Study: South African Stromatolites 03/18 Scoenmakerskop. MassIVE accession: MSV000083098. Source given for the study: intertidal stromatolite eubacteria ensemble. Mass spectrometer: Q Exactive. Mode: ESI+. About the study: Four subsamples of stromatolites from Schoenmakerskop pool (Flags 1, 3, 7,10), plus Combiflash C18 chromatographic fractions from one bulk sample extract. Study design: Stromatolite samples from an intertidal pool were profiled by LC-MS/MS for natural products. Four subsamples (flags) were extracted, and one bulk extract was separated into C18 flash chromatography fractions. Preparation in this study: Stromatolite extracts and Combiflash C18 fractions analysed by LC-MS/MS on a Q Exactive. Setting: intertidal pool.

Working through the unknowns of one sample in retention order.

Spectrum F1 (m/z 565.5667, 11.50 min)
(281.295,294) <C18H37N2+>
(282.279,984) <C18H36NO+>
(299.306,226) <C18H39N2O+>
(309.327,266) <C20H41N2+>
(310.311,1000) <C20H40NO+>
(327.337,212) <C20H43N2O+>
(565.567,167) <precursor>
Interpretation: Likely N-[2-(hexadecanoylamino)ethyl]octadecanamide, CCCCCCCCCCCCCCCCCC(=O)NCCNC(=O)CCCCCCCCCCCCCCC or a close isomer (C36H72N2O2, [M+H]+). Class: Fatty Acyls. (p = 0.73).
Structure candidates for C36H72N2O2 [M+H]+, most likely first: N-[2-(hexadecanoylamino)ethyl]octadecanamide, CCCCCCCCCCCCCCCCCC(=O)NCCNC(=O)CCCCCCCCCCCCCCC 0.73 | other 0.27

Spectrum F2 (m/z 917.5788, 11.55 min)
(465.229,254)
(477.268,107) <C33H35NO2+•>
(479.244,116)
(503.245,1000)
(521.255,314)
(547.233,323) <C33H31N4O4+>
(552.273,309)
(565.245,589) <C33H33N4O5+>
(579.260,744) <C34H35N4O5+>
(606.246,216) <C35H34N4O6+•>
(607.256,475) <C35H35N4O6+>
(639.282,604) <C36H39N4O7+>
(885.553,604) <C55H73N4O6+ loss of CH4O>
(917.579,349) <precursor>
Interpretation: Best ion formula, uncertain: C56H77N4O7+. (p = 0.54).
Structure candidates for C56H76N4O7 [M+H]+, most likely first: C=Cc1c(C)c2cc3nc(c4c5nc(cc6[nH]c(cc1[nH]2)c(C)c6CC)C(C)=C5C(=O)OC4(OC)C(=O)OC)C(CCC(=O)OCC=C(C)CCCC(C)CCCC(C)CCCC(C)C)C3C 0.27 | C=Cc1c2[nH]c(c1C)C=C1N=C(C(=C(O)C(=O)OC)C3=NC(=CC4=NC(=C2)C(C)=C4CC)C(C)=C3C(=O)OC)C(CCC(=O)OCC=C(C)CCCC(C)CCCC(C)CCCC(C)C)C1C 0.04 | other 0.69

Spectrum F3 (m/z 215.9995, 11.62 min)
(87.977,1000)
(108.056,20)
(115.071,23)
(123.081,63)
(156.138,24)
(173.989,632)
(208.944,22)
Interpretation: Precursor loses C2H2O to 173.989. Formula: undetermined. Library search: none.

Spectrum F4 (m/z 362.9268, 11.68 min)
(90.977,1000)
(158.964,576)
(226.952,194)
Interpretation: Likely inorganic or metal-containing ion. (p = 0.80)

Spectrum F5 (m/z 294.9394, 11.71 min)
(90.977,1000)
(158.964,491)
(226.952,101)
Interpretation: Likely inorganic or metal-containing ion. (p = 0.80)

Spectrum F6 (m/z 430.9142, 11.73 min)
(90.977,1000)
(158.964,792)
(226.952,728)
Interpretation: Likely salt cluster ion: C6H6O12Na7+. (p = 0.84)

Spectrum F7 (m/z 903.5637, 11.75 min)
(134.973,51)
(421.237,52) <C27H33O4+>
(494.269,80) <C33H36NO3+>
(503.245,183)
(507.240,106)
(521.254,178)
(565.246,192) <C33H33N4O5+>
(580.275,75)
(581.277,1000) <C34H37N4O5+>
(607.263,81)
(624.257,56)
(625.267,399) <C35H37N4O7+>
(757.177,53)
(903.556,153) <precursor>
Interpretation: Likely formula C55H74N4O7 ([M+H]+, ion C55H75N4O7+). Class: Tetrapyrroles and derivatives. This scan alone may not settle the call. (p = 0.88)

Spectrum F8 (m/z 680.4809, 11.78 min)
(327.078,117) <C18H16O4P+>
(383.141,280) <C22H24O4P+>
(439.204,555) <C26H32O4P+>
(495.266,1000) <C30H40O4P+>
(551.329,518) <C34H48O4P+>
(607.391,547) <C38H56O4P+ loss of C4H11N>
(663.454,336) <C42H64O4P+ loss of NH3>
Interpretation: Likely Tris(2,4-di-tert-butylphenyl)phosphate, CC(C)(C)c1ccc(OP(=O)(Oc2ccc(C(C)(C)C)cc2C(C)(C)C)Oc2ccc(C(C)(C)C)cc2C(C)(C)C)c(C(C)(C)C)c1 (C42H63O4P, [M+NH4]+). Class: Organic phosphoric acids and derivatives. (p = 0.84).
Structure candidates for C42H63O4P [M+NH4]+, most likely first: Tris(2,4-di-tert-butylphenyl)phosphate, CC(C)(C)c1ccc(OP(=O)(Oc2ccc(C(C)(C)C)cc2C(C)(C)C)Oc2ccc(C(C)(C)C)cc2C(C)(C)C)c(C(C)(C)C)c1 0.84 | other 0.16

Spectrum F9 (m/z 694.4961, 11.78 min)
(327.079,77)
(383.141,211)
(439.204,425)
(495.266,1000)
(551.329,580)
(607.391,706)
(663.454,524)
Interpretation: Precursor loses CH5N to 663.454. Tentative formulas, best first: C43H69NO4P+, score 0.11. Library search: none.

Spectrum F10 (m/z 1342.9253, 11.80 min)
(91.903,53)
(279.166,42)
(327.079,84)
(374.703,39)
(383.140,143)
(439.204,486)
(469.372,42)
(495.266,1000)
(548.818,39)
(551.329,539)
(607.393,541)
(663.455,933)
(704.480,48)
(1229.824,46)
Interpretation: Best ion formula, uncertain: C84H130NO8P2+. This ion alone may not settle the call. Much of the strong signal is not assigned to this ion.

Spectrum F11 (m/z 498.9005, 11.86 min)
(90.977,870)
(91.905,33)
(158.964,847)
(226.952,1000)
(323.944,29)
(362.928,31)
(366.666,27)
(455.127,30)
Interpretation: Likely salt cluster ion: C7H3O10F6Na6+. (p = 0.96)

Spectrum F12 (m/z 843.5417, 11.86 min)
(91.903,30)
(97.049,25)
(137.002,24)
(402.424,24)
(414.348,25)
(491.210,30)
(503.245,877) <C32H31N4O2+>
(521.253,181)
(537.249,37)
(565.154,47)
(565.245,1000) <C33H33N4O5+>
(843.540,50) <precursor>
Interpretation: Best ion formula, uncertain: C53H71N4O5+. (p = 0.54)

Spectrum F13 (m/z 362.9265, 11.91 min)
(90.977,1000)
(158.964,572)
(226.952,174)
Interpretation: Likely salt cluster ion: C5H5O10Na6+. (p = 0.94)

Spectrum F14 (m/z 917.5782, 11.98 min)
(465.229,352)
(479.247,119) <C32H33NO3+•>
(480.254,105) <C32H34NO3+>
(503.245,1000)
(521.255,354)
(547.235,240) <C33H31N4O4+>
(552.273,373)
(565.245,823) <C33H33N4O5+>
(579.260,889) <C34H35N4O5+>
(606.249,209) <C37H36NO7+>
(607.255,447) <C35H35N4O6+>
(639.283,697) <C36H39N4O7+>
(885.552,581) <C55H73N4O6+ loss of CH4O>
(917.577,396) <precursor>
Interpretation: Best ion formula, uncertain: C56H77N4O7+. (p = 0.54).
Structure candidates for C56H76N4O7 [M+H]+, most likely first: C=Cc1c(C)c2cc3nc(c4c5nc(cc6[nH]c(cc1[nH]2)c(C)c6CC)C(C)=C5C(=O)OC4(OC)C(=O)OC)C(CCC(=O)OCC=C(C)CCCC(C)CCCC(C)CCCC(C)C)C3C 0.27 | C=Cc1c2[nH]c(c1C)C=C1N=C(C(=C(O)C(=O)OC)C3=NC(=CC4=NC(=C2)C(C)=C4CC)C(C)=C3C(=O)OC)C(CCC(=O)OCC=C(C)CCCC(C)CCCC(C)CCCC(C)C)C1C 0.04 | other 0.69

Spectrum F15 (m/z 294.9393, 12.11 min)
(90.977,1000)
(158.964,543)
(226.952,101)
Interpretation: Likely inorganic or metal-containing ion. (p = 0.80)
